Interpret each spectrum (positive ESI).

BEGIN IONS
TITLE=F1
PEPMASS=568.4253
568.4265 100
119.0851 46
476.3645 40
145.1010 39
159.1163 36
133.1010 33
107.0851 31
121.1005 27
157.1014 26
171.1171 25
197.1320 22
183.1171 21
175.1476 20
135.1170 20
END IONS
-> Ranked ion formulas (unconfirmed): C38H54N3O+, score 0.29. Low-mass fragments fit 171.1171 C13H15+, 159.1163 C12H15+, 157.1014 C12H13+, 145.1010 C11H13+, 135.1170 C10H15+, 133.1010 C10H13+, 121.1005 C9H13+, 119.0851 C9H11+, 107.0851 C8H11+. Eluted at 1141 s.

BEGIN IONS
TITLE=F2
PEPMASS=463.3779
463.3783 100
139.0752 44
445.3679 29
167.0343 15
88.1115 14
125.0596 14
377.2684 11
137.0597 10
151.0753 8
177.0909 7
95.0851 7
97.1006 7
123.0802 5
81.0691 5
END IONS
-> C29H51O4+; most likely C29H50O4 as [M+H]+. No structure assigned. Eluted at 1150 s.
Peaks:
  81.0691 C6H9+
  95.0851 C7H11+
  97.1006 C7H13+
  123.0802 C8H11O+
  125.0596 C7H9O2+
  137.0597 C8H9O2+
  139.0752 C8H11O2+
  151.0753 C9H11O2+
  167.0343 C8H7O4+
  177.0909 C11H13O2+
  377.2684 C23H37O4+ (loss of C6H14)
  445.3679 C29H49O3+ (loss of H2O)
  463.3783 precursor
Chance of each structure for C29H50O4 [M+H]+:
  6-henicosyl-2,4-dihydroxy-3-methylbenzoic acid, CCCCCCCCCCCCCCCCCCCCCc1cc(O)c(C)c(O)c1C(=O)O 10%
  Alpha-Tocospiro A, CC(=O)C1(O)C(C)=C(C)C(=O)C12CCC(C)(CCCC(C)CCCC(C)CCCC(C)C)O2 5%
  CCCCCCCCCCCCCCCCCCCCCc1cc(OC)cc(O)c1C(=O)O (in silico) 4%
  not listed 81%

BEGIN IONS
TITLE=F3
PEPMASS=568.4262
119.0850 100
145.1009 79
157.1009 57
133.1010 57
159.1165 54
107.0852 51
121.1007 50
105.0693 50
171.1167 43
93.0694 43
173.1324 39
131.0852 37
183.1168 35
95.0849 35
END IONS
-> Ranked ion formulas (unconfirmed): C38H54N3O+, score 0.35. Low-mass fragments fit 173.1324 C13H17+, 171.1167 C13H15+, 159.1165 C12H15+, 157.1009 C12H13+, 145.1009 C11H13+, 133.1010 C10H13+, 131.0852 C10H11+, 121.1007 C9H13+, 119.0850 C9H11+, 107.0852 C8H11+, 105.0693 C8H9+, 95.0849 C7H11+, 93.0694 C7H9+. Eluted at 1167 s.

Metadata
Species: Lobophora
Mass spectrometer: impact II
Preparation in this study: Organic extracts (MeOH; BuOH and EtOAc fractions of Dichothrix) analyzed by LC-MS/MS on a Bruker impact II.
Data set: Sea Urchin Feeding studies
Keywords: cyanobacteria, algae, sea urchin, molassamide, dictyol B
